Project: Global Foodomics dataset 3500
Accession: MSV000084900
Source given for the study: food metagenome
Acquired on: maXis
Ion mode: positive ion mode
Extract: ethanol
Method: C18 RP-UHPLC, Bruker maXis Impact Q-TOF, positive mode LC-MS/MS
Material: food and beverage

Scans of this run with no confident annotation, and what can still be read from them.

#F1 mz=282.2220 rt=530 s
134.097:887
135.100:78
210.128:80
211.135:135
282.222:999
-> Main product ions: 210.128 C15H16N+, 134.097 C9H12N+. [M+H]+ of C20H27N; best candidate, uncertain: N-phenyl-4-(2,4,4-trimethylpentan-2-yl)aniline, CC(C)(C)CC(C)(C)c1ccc(Nc2ccccc2)cc1. Class: Benzene and substituted derivatives. Confidence 0.57.
Chance of each structure for C20H27N [M+H]+: N-phenyl-4-(2,4,4-trimethylpentan-2-yl)aniline, CC(C)(C)CC(C)(C)c1ccc(Nc2ccccc2)cc1 (57%) | DBDPA, CC(C)(C)c1ccc(Nc2ccc(C(C)(C)C)cc2)cc1 (10%) | 4-(2-methylheptan-2-yl)-N-phenylaniline, CCCCCC(C)(C)c1ccc(Nc2ccccc2)cc1 (6%) | something else (27%)

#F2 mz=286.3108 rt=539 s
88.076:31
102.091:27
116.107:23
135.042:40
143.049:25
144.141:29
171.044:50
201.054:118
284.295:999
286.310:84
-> The ion is C18H40NO+.

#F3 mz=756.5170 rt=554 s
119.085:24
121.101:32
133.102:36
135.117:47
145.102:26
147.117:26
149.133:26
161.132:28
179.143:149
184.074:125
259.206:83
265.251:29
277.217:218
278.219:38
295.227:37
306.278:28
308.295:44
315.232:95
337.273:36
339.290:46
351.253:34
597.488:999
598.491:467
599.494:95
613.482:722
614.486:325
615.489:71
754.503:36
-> Fragment formulas: 277.217 C18H29O2+, 179.143 C12H19O+. Tentative composition C41H75NO9P+. Confidence 0.65.

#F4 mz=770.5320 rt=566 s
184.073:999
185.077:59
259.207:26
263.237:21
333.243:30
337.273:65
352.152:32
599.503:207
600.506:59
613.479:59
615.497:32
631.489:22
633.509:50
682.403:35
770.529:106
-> Tentatively the lipid PC 34:4;O (C42H76NO9P, [M+H]+). Confidence 0.62.

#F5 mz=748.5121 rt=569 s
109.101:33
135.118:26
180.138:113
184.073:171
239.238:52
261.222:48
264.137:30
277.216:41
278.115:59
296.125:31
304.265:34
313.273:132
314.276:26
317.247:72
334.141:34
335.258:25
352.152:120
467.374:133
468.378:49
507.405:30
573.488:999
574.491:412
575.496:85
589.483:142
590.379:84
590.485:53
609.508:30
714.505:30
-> C39H75NO10P+; most likely C39H74NO10P as [M+H]+. No structure assigned. Class: Glycerophospholipids. Confidence 0.77.

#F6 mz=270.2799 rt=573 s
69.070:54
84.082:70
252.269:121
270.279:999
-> Neutral losses: H2O to 252.269. C17H36NO+; most likely C17H35NO as [M+H]+. No structure assigned. Confidence 0.80.

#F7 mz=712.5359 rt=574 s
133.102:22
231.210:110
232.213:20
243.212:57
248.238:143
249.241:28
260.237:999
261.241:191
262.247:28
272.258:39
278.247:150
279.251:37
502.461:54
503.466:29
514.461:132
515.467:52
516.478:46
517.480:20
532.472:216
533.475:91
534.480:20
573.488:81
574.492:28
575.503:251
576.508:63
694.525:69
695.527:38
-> Neutral losses: C6H12O6 to 532.472. Main product ions: 575.503 C37H67O4+, 532.472 C34H62NO3+, 278.247 C18H32NO+, 260.237 C18H30N+. Tentatively the lipid HexCer 34:3;O3 (C40H73NO9, [M+H]+). Confidence 0.59.

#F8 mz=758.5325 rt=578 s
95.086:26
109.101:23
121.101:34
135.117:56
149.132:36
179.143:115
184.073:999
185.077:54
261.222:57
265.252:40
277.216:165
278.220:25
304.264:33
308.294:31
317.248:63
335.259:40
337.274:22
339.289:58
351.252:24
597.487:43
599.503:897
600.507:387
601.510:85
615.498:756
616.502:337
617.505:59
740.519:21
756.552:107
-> Tentative composition C41H77NO9P+. Class: Glycerophospholipids. Confidence 0.59.

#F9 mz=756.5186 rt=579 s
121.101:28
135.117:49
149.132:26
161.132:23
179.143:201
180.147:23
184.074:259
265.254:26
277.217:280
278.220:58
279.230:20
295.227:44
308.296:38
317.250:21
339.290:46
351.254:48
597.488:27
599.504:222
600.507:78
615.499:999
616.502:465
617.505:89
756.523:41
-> Neutral losses: C2H8NO4P to 615.499. Tentative composition C41H75NO9P+. Class: Glycerophospholipids. Confidence 0.89.

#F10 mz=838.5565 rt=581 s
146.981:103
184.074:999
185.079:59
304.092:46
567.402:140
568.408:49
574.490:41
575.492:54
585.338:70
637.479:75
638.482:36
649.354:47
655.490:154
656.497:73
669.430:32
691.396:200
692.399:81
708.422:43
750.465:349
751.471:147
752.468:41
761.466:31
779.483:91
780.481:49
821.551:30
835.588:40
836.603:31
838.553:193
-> Likely the lipid PC 38:6;O2 (C46H80NO10P, [M+H]+). This scan alone may not settle the call. Confidence 0.70.

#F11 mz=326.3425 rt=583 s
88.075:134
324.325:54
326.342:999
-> C21H44NO+; most likely C21H43NO as [M+H]+. No structure assigned. Confidence 0.73.
Chance of each structure for C21H43NO [M+H]+: CCCCCCCCCCCCCCCCCNC(=O)CCC (in silico) (7%) | 4-heptadecylmorpholine, CCCCCCCCCCCCCCCCCN1CCOCC1 (4%) | something else (89%)

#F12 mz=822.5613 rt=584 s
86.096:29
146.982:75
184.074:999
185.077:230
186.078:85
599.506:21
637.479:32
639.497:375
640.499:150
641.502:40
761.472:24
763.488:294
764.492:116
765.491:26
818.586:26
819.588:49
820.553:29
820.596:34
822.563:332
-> Neutral losses: C3H9N to 763.488. Tentatively the lipid PC 38:6;O (C46H80NO9P, [M+H]+). Confidence 0.53.

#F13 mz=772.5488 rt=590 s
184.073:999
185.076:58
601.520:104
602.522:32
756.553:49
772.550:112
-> Likely the lipid PC 34:3;O (C42H78NO9P, [M+H]+). Confidence 0.83.

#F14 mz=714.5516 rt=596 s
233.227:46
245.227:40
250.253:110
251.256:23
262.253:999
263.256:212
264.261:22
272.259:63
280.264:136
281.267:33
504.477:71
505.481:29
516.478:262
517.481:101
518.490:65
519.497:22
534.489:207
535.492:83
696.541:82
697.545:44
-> Neutral losses: C6H12O6 to 534.489. Peaks explained: 534.489 C34H64NO3+, 516.478 C34H62NO2+, 280.264 C18H34NO+, 262.253 C18H32N+. Tentatively the lipid HexCer 34:2;O3 (C40H75NO9, [M+H]+). Confidence 0.53.

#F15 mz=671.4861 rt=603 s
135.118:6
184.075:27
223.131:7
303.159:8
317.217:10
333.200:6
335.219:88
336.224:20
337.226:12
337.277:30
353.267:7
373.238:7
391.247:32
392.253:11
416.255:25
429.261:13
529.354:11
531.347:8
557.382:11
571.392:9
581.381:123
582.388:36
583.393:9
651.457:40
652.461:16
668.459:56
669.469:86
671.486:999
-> Tentative composition C39H68NaO7+. This scan alone may not settle the call.

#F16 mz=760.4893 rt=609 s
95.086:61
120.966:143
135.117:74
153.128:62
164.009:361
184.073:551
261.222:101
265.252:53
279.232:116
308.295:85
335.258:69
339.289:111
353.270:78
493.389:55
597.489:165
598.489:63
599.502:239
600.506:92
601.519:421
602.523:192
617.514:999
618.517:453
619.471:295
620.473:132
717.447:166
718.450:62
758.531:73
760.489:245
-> Neutral losses: C2H8NO4P to 619.471. Assigned ions: 717.447 C39H67NaO8P+, 597.489 C39H65O4+, 339.289 C21H39O3+, 279.232 C18H31O2+, 261.222 C18H29O+, 164.009 C2H8NNaO4P+. Tentative composition C41H72NNaO8P+. Class: Glycerophospholipids. Confidence 0.86.

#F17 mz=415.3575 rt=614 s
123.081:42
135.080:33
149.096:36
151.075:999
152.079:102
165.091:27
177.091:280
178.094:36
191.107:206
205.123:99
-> Fragment formulas: 205.123 C13H17O2+, 191.107 C12H15O2+, 177.091 C11H13O2+, 151.075 C9H11O2+. Tentative composition C28H47O2+. Class: Prenol lipids. Confidence 0.87.
Chance of each structure for C28H46O2 [M+H]+: CC(C)=CCCC(C)CCCC(C)CCCC1(C)CCc2cc(O)c(C)c(C)c2O1 (28%) | CC(C)=CCCC(C)CCCC(C)CCCC1(C)CCc2c(C)c(O)cc(C)c2O1 (13%) | something else (59%)

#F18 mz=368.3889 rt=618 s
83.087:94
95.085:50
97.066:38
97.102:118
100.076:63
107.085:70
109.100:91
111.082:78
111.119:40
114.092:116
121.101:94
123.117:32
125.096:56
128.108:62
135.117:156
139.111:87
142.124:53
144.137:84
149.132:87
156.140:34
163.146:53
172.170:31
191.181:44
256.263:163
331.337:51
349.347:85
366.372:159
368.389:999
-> C24H50NO+; most likely C24H49NO as [M+H]+. No structure assigned. Class: Fatty Acyls. Confidence 0.89.

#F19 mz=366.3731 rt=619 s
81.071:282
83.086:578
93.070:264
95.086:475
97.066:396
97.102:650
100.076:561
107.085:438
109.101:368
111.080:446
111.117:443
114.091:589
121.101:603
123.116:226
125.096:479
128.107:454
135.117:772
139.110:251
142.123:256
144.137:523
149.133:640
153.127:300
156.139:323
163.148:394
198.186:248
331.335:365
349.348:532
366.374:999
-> Neutral losses: NH3 to 349.348. Tentatively the lipid FA 24:1 amide (C24H47NO, [M+H]+). Confidence 0.54.
